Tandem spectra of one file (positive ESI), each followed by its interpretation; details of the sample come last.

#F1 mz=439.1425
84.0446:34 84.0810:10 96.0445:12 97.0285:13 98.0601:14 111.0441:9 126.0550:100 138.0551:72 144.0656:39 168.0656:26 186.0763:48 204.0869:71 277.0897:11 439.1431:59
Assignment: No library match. Ranked ion formulas (unconfirmed): C23H24N2O5P+ (score 0.19, explains 100%). Neutral losses: C6H10O5 to 277.0897. By mass alone: 168.0656 C8H10NO3+, 144.0656 C6H10NO3+, 138.0551 C7H8NO2+, 126.0550 C6H8NO2+, 111.0441 C6H7O2+, 98.0601 C5H8NO+, 97.0285 C5H5O2+, 96.0445 C5H6NO+, 84.0810 C5H10N+, 84.0446 C4H6NO+. Often a marker: 84.0446 (glutamate or glutamine fragment); isomers are possible. Elutes at 40 s.

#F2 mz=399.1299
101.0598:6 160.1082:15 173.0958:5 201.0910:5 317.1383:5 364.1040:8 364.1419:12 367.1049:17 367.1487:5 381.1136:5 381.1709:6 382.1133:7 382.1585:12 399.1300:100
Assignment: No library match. No confident formula. Neutral losses: CH4O to 367.1049. By mass alone: 173.0958 C12H13O+, 160.1082 C6H14N3O2+, 101.0598 C5H9O2+. Elutes at 220 s.

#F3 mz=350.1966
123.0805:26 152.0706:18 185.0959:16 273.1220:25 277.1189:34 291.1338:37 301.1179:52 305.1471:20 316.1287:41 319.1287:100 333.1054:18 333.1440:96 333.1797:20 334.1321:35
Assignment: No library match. No confident formula. By mass alone: 152.0706 C8H10NO2+, 123.0805 C8H11O+. Elutes at 226 s.

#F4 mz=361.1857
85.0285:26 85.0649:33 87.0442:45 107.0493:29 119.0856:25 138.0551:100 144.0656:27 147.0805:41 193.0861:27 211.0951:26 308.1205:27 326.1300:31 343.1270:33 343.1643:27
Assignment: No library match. No confident formula. By mass alone: 144.0656 C6H10NO3+, 138.0551 C7H8NO2+, 119.0856 C9H11+, 107.0493 C7H7O+, 87.0442 C4H7O2+, 85.0649 C5H9O+, 85.0285 C4H5O2+. Elutes at 231 s.

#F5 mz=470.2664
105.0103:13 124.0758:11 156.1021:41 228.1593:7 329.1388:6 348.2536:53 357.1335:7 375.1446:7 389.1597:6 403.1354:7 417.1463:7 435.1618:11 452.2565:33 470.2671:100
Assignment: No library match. Ranked ion formulas (unconfirmed): C24H41NO6P+ (score 0.81, explains 71%). The first would be C24H40NO6P as [M+H]+. Under C24H41NO6P+: fragment formulas: 452.2565 C24H39NO5P+, 348.2536 C21H34NO3+, 228.1593 C12H22NO3+, 156.1021 C8H14NO2+, 124.0758 C7H10NO+. Neutral losses: H2O to 452.2565. Elutes at 361 s.

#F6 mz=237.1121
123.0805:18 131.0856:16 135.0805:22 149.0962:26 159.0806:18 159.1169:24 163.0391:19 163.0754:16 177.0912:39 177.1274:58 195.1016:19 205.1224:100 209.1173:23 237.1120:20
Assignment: Ion formula C13H17O4+; adduct and structure open. Elutes at 419 s.
Peak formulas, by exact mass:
- m/z 123.0805 C8H11O+ (C5H6O3 lost)
- m/z 131.0856 C10H11+ (C3H6O4 lost)
- m/z 135.0805 C9H11O+ (C4H6O3 lost)
- m/z 149.0962 C10H13O+ (C3H4O3 lost)
- m/z 159.0806 C11H11O+ (C2H6O3 lost)
- m/z 159.1169 C12H15+ (CH2O4 lost)
- m/z 163.0391 C9H7O3+ (C4H10O lost)
- m/z 163.0754 C10H11O2+ (C3H6O2 lost)
- m/z 177.0912 C11H13O2+ (C2H4O2 lost)
- m/z 195.1016 C11H15O3+ (C2H2O lost)
- m/z 209.1173 C12H17O3+ (CO lost)
- m/z 237.1120 C13H17O4+ (precursor)

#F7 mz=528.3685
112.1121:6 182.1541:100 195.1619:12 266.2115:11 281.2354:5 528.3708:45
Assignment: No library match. Ranked ion formulas (unconfirmed): C32H50NO5+ (score 0.64, explains 74%). Under C32H50NO5+: fragments: 266.2115 C16H28NO2+, 182.1541 C11H20NO+, 112.1121 C7H14N+. Elutes at 428 s.

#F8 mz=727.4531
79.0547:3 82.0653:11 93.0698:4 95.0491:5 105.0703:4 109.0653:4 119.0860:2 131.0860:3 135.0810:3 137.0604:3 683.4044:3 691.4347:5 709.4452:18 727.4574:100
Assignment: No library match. No confident formula. By mass alone: 135.0810 C9H11O+, 131.0860 C10H11+, 119.0860 C9H11+, 109.0653 C7H9O+, 105.0703 C8H9+, 95.0491 C6H7O+, 93.0698 C7H9+, 82.0653 C5H8N+, 79.0547 C6H7+. Elutes at 503 s.

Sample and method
Mass spectrometer: Q Exactive
Study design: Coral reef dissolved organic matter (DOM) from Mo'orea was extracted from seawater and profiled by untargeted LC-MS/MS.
Method: Q Exactive LC-MS/MS, PPL extract
Run type: standard
Data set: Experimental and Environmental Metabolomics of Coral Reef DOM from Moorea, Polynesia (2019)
